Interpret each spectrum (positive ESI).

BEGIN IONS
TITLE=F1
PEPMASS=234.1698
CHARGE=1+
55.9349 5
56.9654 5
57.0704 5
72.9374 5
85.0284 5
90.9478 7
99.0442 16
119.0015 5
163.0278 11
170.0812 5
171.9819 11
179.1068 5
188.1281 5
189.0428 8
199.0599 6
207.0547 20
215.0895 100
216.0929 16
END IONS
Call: Best ion formula, uncertain: C11H24NO4+. A better scan would help confirm this. Some main peaks are unassigned, so the spectrum may be mixed. Retention 0.5 min.

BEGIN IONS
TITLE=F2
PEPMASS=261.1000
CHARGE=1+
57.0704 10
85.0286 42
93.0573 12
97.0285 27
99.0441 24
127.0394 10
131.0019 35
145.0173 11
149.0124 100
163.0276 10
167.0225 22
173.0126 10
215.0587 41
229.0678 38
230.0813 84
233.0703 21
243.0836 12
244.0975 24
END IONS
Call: Precursor loses C2H6O to 215.0587. Small ions: 127.0394 C6H7O3+, 99.0441 C5H7O2+, 97.0285 C5H5O2+, 85.0286 C4H5O2+, 57.0704 C4H9+. Retention 0.5 min.

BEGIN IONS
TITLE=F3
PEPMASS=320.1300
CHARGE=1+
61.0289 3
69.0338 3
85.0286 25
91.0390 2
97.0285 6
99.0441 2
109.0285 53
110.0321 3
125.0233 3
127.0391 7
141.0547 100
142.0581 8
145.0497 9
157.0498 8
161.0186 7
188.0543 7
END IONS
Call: Small ions: 141.0547 C7H9O3+, 127.0391 C6H7O3+, 109.0285 C6H5O2+, 97.0285 C5H5O2+, 85.0286 C4H5O2+. Tentative formulas, best first: C17H19FNO4+ 0.18. Retention 0.5 min.

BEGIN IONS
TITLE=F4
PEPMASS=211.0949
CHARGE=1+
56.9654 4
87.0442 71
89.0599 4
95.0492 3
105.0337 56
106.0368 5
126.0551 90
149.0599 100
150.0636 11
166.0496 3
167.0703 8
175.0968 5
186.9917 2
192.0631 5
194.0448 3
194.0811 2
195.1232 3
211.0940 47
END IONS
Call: Composition C9H16NaO4+; not identified further. This ion alone may not settle the call. Retention 0.4 min.

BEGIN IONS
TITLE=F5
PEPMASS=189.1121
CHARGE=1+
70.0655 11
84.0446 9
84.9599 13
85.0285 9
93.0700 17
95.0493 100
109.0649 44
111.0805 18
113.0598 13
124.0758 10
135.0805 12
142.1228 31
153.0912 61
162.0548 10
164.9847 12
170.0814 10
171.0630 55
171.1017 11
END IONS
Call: Precursor loses H2O to 171.1017, 2 H2O to 153.0912, 3 H2O to 135.0805. Small ions: 171.1017 C9H15O3+, 124.0758 C7H10NO+, 113.0598 C6H9O2+, 111.0805 C7H11O+, 85.0285 C4H5O2+, 70.0655 C4H8N+. Retention 0.5 min.

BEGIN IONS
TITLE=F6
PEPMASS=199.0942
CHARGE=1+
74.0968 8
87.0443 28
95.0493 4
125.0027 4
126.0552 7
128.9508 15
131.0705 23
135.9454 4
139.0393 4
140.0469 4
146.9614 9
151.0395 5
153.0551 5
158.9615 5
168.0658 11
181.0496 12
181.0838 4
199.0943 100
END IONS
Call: Best ion formula, uncertain: C8H16NaO4+. Retention 0.5 min.

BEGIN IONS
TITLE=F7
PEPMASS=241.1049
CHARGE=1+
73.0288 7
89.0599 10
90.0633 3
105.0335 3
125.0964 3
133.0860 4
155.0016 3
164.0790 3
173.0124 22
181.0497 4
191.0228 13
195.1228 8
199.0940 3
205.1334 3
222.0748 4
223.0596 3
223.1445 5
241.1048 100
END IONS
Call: Best ion formula, uncertain: C10H18NaO5+. This ion alone may not settle the call. Retention 0.5 min.

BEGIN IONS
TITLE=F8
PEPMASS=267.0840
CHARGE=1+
73.0288 71 C3H5O2+
85.0285 9 C4H5O2+
89.0599 59 C4H9O2+
99.0441 11 C5H7O2+
113.9638 11
133.0862 29 C6H13O3+
136.0619 37
152.0569 9
153.0551 8 C8H9O3+
161.0603 9 C10H9O2+
177.0550 32 C10H9O3+ (loss of CH7NaO3)
179.0699 5 C10H11O3+ (loss of CH5NaO3)
189.0548 9 C11H9O3+ (loss of H7NaO3)
205.0490 5
207.0652 11 C11H11O4+ (loss of H5NaO2)
235.0582 13 C10H12NaO5+ (loss of CH4O)
239.1496 9
267.0838 100 C11H16NaO6+ (precursor)
END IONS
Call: Best ion formula, uncertain: C11H16NaO6+. A better scan would help confirm this. Confidence 0.74. Retention 0.5 min.

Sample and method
Organism: Homo sapiens
Acquired on: Q Exactive
Study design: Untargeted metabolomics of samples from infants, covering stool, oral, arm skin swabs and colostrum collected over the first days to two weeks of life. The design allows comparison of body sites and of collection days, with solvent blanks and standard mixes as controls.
Extract: ethanol-water (9:1)
Material: feces
Method: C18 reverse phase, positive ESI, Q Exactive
Time: day 1
Keywords: SEED, untargeted metabolomics, fecal
